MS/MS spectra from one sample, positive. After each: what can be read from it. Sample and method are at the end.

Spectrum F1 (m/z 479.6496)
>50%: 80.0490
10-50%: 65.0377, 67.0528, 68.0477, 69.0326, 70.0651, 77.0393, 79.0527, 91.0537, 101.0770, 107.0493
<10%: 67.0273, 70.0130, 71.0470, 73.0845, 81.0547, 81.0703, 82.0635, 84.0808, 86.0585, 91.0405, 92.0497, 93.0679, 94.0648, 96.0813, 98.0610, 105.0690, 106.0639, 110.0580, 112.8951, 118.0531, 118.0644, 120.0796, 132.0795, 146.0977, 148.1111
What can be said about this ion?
Fragments with one fitting formula: 107.0493 C7H7O+, 96.0813 C6H10N+, 94.0648 C6H8N+, 92.0497 C6H6N+, 84.0808 C5H10N+, 81.0703 C6H9+, 70.0651 C4H8N+. Retention 115 s.

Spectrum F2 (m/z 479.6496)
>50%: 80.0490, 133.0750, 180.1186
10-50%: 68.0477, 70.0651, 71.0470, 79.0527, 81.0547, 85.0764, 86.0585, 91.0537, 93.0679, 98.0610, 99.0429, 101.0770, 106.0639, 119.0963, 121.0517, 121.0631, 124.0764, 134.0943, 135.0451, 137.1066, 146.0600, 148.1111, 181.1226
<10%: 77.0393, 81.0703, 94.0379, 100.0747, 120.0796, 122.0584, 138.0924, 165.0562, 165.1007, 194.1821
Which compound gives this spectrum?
Fragments with one fitting formula: 85.0764 C4H9N2+, 81.0703 C6H9+, 70.0651 C4H8N+. Retention 115 s.

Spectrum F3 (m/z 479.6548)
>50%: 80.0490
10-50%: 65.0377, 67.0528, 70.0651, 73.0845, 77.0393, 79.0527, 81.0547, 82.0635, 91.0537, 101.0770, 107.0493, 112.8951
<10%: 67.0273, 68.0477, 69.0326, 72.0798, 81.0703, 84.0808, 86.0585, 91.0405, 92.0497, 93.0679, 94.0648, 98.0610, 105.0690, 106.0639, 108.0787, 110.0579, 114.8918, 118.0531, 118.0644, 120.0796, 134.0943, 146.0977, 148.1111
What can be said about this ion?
Fragments with one fitting formula: 107.0493 C7H7O+, 94.0648 C6H8N+, 92.0497 C6H6N+, 84.0808 C5H10N+, 81.0703 C6H9+, 70.0651 C4H8N+. Retention 115 s.

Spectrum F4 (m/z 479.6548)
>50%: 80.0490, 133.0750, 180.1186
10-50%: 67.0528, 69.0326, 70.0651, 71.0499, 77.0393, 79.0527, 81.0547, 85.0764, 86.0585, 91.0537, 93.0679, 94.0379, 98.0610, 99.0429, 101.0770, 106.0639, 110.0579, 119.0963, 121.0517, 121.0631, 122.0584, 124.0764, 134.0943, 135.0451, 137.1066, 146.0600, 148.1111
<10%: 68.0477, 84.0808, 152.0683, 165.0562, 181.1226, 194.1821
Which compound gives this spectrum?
Fragments with one fitting formula: 85.0764 C4H9N2+, 84.0808 C5H10N+, 70.0651 C4H8N+. Retention 116 s.

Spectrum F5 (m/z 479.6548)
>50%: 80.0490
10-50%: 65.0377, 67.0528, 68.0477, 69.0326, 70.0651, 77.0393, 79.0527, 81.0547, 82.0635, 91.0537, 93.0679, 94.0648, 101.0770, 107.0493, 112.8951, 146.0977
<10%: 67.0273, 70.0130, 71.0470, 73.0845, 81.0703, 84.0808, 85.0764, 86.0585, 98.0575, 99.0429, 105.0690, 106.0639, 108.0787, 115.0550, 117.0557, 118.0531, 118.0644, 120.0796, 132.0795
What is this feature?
Fragments with one fitting formula: 107.0493 C7H7O+, 94.0648 C6H8N+, 85.0764 C4H9N2+, 84.0808 C5H10N+, 81.0703 C6H9+, 70.0651 C4H8N+. Retention 116 s.

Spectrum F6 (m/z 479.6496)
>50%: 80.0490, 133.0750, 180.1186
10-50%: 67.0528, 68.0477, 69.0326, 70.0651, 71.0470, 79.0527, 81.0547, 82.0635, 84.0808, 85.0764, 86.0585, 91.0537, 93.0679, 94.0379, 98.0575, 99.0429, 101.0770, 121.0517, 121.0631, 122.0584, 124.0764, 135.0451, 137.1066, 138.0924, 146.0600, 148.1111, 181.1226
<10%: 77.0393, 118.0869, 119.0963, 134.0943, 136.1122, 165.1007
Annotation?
Fragments with one fitting formula: 136.1122 C9H14N+, 85.0764 C4H9N2+, 84.0808 C5H10N+, 70.0651 C4H8N+. Retention 116 s.

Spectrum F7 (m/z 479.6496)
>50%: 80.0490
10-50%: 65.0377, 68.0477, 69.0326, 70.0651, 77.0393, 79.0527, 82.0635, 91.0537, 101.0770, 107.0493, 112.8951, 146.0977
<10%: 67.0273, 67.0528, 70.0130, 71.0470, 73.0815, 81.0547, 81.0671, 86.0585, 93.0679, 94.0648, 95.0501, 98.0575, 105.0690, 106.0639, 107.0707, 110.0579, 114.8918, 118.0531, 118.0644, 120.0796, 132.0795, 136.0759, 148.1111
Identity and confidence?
Fragments with one fitting formula: 136.0759 C8H10NO+, 107.0707 C4H11O3+, 107.0493 C7H7O+, 94.0648 C6H8N+, 70.0651 C4H8N+. Retention 117 s.

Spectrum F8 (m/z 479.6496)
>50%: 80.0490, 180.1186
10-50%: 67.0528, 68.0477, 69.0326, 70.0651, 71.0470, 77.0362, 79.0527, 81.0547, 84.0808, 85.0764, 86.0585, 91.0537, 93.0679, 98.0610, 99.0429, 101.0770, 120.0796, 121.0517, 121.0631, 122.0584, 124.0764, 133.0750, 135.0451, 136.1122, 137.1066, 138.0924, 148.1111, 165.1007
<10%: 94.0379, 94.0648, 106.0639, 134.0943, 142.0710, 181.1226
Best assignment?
Fragments with one fitting formula: 136.1122 C9H14N+, 94.0648 C6H8N+, 85.0764 C4H9N2+, 84.0808 C5H10N+, 70.0651 C4H8N+. Retention 117 s.

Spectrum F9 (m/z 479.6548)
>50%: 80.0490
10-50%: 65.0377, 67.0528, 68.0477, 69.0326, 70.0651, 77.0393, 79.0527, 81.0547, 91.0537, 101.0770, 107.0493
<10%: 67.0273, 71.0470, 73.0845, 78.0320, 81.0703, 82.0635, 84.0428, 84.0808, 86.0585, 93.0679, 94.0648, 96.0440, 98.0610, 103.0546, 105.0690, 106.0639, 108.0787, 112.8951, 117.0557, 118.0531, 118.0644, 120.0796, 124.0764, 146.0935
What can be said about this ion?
Fragments with one fitting formula: 107.0493 C7H7O+, 103.0546 C8H7+, 96.0440 C5H6NO+, 94.0648 C6H8N+, 84.0808 C5H10N+, 81.0703 C6H9+, 70.0651 C4H8N+. Retention 117 s.

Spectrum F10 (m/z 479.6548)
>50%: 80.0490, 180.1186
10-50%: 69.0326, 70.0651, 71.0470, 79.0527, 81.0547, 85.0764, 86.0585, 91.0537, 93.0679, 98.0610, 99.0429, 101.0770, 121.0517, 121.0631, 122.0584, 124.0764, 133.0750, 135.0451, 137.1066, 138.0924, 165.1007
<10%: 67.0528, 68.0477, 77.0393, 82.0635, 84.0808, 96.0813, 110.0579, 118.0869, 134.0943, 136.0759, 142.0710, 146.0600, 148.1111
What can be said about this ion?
Fragments with one fitting formula: 136.0759 C8H10NO+, 96.0813 C6H10N+, 85.0764 C4H9N2+, 84.0808 C5H10N+, 70.0651 C4H8N+. Retention 117 s.

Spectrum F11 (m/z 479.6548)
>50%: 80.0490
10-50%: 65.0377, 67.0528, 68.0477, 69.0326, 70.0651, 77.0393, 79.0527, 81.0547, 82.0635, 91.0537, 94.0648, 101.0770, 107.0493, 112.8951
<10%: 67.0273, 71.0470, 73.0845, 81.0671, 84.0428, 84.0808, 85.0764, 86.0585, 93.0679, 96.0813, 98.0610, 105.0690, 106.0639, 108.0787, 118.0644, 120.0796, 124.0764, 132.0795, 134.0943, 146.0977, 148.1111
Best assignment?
Fragments with one fitting formula: 107.0493 C7H7O+, 96.0813 C6H10N+, 94.0648 C6H8N+, 85.0764 C4H9N2+, 84.0808 C5H10N+, 70.0651 C4H8N+. Retention 118 s.

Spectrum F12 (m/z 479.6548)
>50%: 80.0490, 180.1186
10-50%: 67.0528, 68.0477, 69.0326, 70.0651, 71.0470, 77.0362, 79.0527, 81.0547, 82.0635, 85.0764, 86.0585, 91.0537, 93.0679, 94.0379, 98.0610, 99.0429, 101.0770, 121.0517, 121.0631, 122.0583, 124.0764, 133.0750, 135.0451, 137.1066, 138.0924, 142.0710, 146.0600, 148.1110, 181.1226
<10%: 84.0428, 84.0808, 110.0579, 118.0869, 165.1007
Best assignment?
Fragments with one fitting formula: 85.0764 C4H9N2+, 84.0808 C5H10N+, 70.0651 C4H8N+. Retention 118 s.

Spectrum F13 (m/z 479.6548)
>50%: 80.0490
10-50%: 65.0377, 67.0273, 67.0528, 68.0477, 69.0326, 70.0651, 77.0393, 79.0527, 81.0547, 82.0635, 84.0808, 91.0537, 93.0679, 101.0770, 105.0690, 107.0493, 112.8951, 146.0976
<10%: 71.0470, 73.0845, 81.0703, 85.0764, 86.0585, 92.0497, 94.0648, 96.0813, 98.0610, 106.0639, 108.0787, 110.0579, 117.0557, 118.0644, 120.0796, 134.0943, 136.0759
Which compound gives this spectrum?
Fragments with one fitting formula: 136.0759 C8H10NO+, 107.0493 C7H7O+, 96.0813 C6H10N+, 94.0648 C6H8N+, 92.0497 C6H6N+, 85.0764 C4H9N2+, 84.0808 C5H10N+, 81.0703 C6H9+, 70.0651 C4H8N+. Retention 118 s.

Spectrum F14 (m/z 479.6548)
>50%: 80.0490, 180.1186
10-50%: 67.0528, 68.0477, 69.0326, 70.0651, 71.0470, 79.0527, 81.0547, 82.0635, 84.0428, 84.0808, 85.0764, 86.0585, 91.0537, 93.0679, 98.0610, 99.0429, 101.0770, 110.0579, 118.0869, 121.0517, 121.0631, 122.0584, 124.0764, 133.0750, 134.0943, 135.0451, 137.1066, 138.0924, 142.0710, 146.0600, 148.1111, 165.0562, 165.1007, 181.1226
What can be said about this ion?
Fragments with one fitting formula: 85.0764 C4H9N2+, 84.0808 C5H10N+, 70.0651 C4H8N+. Retention 118 s.

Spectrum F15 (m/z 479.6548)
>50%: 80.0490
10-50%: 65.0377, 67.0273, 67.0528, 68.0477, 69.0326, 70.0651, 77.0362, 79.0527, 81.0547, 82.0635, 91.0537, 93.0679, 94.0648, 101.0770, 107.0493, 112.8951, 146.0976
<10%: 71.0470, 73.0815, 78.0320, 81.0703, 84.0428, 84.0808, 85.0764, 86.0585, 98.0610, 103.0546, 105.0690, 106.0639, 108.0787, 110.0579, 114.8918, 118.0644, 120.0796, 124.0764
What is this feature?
Fragments with one fitting formula: 107.0493 C7H7O+, 103.0546 C8H7+, 94.0648 C6H8N+, 85.0764 C4H9N2+, 84.0808 C5H10N+, 81.0703 C6H9+, 70.0651 C4H8N+. Retention 119 s.

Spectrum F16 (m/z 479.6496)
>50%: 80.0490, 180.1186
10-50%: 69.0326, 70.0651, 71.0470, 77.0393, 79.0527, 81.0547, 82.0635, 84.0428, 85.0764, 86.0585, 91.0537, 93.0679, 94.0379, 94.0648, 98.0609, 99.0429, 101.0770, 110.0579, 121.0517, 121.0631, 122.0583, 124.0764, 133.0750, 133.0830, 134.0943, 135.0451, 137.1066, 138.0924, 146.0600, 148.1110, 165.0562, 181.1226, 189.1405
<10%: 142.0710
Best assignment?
Fragments with one fitting formula: 94.0648 C6H8N+, 85.0764 C4H9N2+, 70.0651 C4H8N+. Retention 119 s.

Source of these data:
Source given for the study: Water
Sample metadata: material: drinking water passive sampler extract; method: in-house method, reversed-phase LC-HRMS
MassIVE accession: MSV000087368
